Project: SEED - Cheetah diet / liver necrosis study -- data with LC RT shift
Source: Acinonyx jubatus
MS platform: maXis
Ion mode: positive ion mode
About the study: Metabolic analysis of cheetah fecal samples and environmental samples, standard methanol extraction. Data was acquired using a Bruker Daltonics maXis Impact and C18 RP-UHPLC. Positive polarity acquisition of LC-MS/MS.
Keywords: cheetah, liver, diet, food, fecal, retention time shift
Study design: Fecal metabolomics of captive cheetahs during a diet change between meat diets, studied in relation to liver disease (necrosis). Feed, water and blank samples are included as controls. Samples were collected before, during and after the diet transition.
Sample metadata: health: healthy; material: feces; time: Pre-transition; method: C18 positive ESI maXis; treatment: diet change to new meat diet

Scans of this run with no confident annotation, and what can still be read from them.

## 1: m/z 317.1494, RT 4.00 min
79.0557:3 96.0805:25[C6H10N+] 106.0662:12[C7H8N+] 120.0790:4 124.0758:100[C7H10NO+] 125.0801:6 130.0641:3 132.0814:4 146.0957:16 150.0923:10[C9H12NO+] 152.0720:7 159.0927:5[C10H11N2+] 160.0759:18[C10H10NO+] 180.1012:3 192.1015:4 202.0871:18[C12H12NO2+] 203.0911:4 289.1553:7[C16H21N2O3+ (loss of CO)]
Identity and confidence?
Ion C17H21N2O4+, likely [M+H]+ of C17H20N2O4; structure open. Confidence 0.89.

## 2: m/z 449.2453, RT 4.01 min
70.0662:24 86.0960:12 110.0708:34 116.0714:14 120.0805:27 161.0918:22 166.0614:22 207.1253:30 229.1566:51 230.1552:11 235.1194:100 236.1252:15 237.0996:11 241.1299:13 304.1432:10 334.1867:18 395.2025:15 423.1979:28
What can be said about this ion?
Probably not a sample metabolite as such: magnesium adduct ion, MgC17H37N4O8+. Confidence 0.81.

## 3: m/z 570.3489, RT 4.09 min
70.0662:5[C4H8N+] 86.0962:19[C5H12N+] 120.0848:5 136.0755:12[C8H10NO+] 183.1490:5[C10H19N2O+] 197.1272:6 199.1816:6[C11H23N2O+] 201.1224:7 214.1548:4[C10H20N3O2+] 215.1396:100[C10H19N2O3+] 216.1421:10 229.1549:66[C11H21N2O3+] 230.1585:13 243.0828:5[C6H15N2O8+] 243.1339:47[C11H19N2O4+] 249.1586:6 265.1224:6[C18H17O2+] 293.1135:8[C14H17N2O5+]
Which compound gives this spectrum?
Ion C27H48N5O8+, likely [M+H]+ of C27H47N5O8; structure open. Confidence 0.76.

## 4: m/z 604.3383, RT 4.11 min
86.0971:21[C5H12N+] 101.0715:85[C4H9N2O+] 130.0654:17[C9H8N+] 143.1183:99[C7H15N2O+] 159.0919:47[C10H11N2+] 171.1129:71[C8H15N2O2+] 188.1395:22[C8H18N3O2+] 213.1606:20[C11H21N2O2+] 269.1397:21 270.1231:40[C7H20N5O4S+] 287.1411:74[C11H21N5O2S+•] 297.1369:17[C12H25O6S+] 298.1189:27 299.1720:100[C13H23N4O4+] 304.1656:34[C16H22N3O3+] 315.1471:16 414.2093:33[C24H32NO3S+] 485.2519:24
Annotation?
Ion C27H50N5O8S+, likely [M+H]+ of C27H49N5O8S; structure open. Likely class: Carboxylic acids and derivatives. A better scan would help confirm this. Confidence 0.91.

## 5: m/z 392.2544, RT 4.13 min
70.0660:4[C4H8N+] 86.0971:100[C5H12N+] 87.1004:8 119.0885:4 120.0810:99[C8H10N+] 121.0855:13 132.1007:5 159.0900:4 159.1171:4 166.0859:27[C9H12NO2+] 184.0788:4 199.1809:45[C11H23N2O+] 200.1823:11 227.1738:9 233.1651:11[C14H21N2O+] 234.1618:5 279.1712:33[C15H23N2O3+] 280.1738:5
What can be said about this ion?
[M+H]+ of C21H33N3O4; a weak lead is Leu-Ile-Phe, CCC(C)C(NC(=O)C(N)CC(C)C)C(=O)NC(Cc1ccccc1)C(=O)O or something close to it. Confidence 0.52.
Chance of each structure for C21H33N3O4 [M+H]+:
  Leu-Leu-Phe, CC(C)CC(N)C(=O)NC(CC(C)C)C(=O)NC(Cc1ccccc1)C(=O)O (0.14)
  Ile-Leu-Phe, CCC(C)C(N)C(=O)NC(CC(C)C)C(=O)NC(Cc1ccccc1)C(=O)O (0.05)
  Ile-Ile-Phe, CCC(C)C(N)C(=O)NC(C(=O)NC(Cc1ccccc1)C(=O)O)C(C)CC (0.04)
  Leu-Ile-Phe, CCC(C)C(NC(=O)C(N)CC(C)C)C(=O)NC(Cc1ccccc1)C(=O)O (0.03)
  not listed (0.74)

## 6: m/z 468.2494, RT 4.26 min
170.0927:8[C7H12N3O2+] 197.1386:3 212.1299:3 224.1037:2 225.1371:3 241.1300:6 242.1332:3 246.1060:2 271.1419:6 285.1606:24[C17H21N2O2+] 286.1649:4 343.1634:18 344.1730:100[C19H24N2O4+•] 345.1763:24 346.1806:3 465.2695:7 466.2722:6 468.2488:10[C26H34N3O5+ (precursor)]
Annotation?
Tentative composition C26H34N3O5+. A better scan would help confirm this. Confidence 0.76.

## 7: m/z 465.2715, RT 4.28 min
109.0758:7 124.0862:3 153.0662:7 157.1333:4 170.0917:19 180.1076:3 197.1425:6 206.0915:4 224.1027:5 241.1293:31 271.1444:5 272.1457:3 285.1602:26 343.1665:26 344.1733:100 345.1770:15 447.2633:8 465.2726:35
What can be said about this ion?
By mass alone: 153.0662 C7H9N2O2+, 109.0758 C6H9N2+. Formula: undetermined. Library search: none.

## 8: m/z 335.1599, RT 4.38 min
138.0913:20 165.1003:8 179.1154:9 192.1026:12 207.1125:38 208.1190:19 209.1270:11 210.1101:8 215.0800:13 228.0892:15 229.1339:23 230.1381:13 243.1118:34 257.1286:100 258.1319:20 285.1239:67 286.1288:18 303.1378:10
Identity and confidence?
Probably not a sample metabolite as such: calcium adduct ion, CaC11H27N4O5+. Confidence 0.56.
